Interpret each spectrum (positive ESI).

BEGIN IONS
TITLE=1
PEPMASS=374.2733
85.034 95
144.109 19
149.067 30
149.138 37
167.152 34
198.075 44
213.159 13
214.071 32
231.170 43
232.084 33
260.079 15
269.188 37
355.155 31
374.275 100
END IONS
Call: Small ions: 149.138 C5H17N4O+. Formula: undetermined. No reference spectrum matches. RT = 246 s

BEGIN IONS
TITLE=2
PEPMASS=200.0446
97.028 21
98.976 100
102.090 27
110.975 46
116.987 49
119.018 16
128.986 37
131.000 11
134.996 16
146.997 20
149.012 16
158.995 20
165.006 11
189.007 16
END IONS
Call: Reads as calcium adduct ion (CaC3H14NO6+). Estimated probability 0.64. RT = 18 s

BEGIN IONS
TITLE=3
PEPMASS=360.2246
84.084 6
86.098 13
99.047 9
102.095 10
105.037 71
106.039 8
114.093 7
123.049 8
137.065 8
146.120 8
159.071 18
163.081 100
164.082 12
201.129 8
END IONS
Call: Small ions: 114.093 C6H12NO+, 86.098 C5H12N+. Formula: undetermined. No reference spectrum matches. RT = 168 s

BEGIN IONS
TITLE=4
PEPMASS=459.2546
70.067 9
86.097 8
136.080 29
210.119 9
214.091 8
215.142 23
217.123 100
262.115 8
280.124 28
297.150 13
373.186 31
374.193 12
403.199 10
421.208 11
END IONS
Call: Small ions: 86.097 C5H12N+, 70.067 C4H8N+. Formula: undetermined. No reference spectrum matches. RT = 107 s

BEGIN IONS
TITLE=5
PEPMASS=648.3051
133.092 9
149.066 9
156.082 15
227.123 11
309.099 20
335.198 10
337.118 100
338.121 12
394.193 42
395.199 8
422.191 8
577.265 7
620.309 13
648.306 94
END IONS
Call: Tentative composition C33H46NO12+. This ion alone may not settle the call. Estimated probability 0.66. RT = 263 s.
Assigned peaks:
  648.306 = precursor
  620.309 = C32H46NO11+ (loss of CO)
  577.265 = C30H41O11+ (loss of C3H5NO)
  335.198 = C23H27O2+
  309.099 = C15H17O7+
  156.082 = C11H10N+

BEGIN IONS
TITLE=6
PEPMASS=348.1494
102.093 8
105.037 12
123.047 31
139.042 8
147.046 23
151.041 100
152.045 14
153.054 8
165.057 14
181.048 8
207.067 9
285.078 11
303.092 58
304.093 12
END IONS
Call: Likely formula C18H21NO6 ([M+H]+, ion C18H22NO6+). Likely class: Flavonoids. Estimated probability 0.84. RT = 76 s.
Assigned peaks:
  285.078 = C16H13O5+ (loss of C2H9NO)
  207.067 = C11H11O4+
  181.048 = C9H9O4+
  153.054 = C8H9O3+
  151.041 = C8H7O3+
  147.046 = C9H7O2+
  102.093 = C5H12NO+

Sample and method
Species: Homo sapiens
Instrument: maXis
Study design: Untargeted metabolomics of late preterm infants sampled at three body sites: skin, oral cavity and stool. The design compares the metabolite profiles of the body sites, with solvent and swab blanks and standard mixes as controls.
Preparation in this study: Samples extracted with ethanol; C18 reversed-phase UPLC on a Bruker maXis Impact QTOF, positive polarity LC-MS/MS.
Run details: material: feces; method: C18 RP-UPLC maXis Impact positive mode; clinical group: healthy late preterm infant
Repository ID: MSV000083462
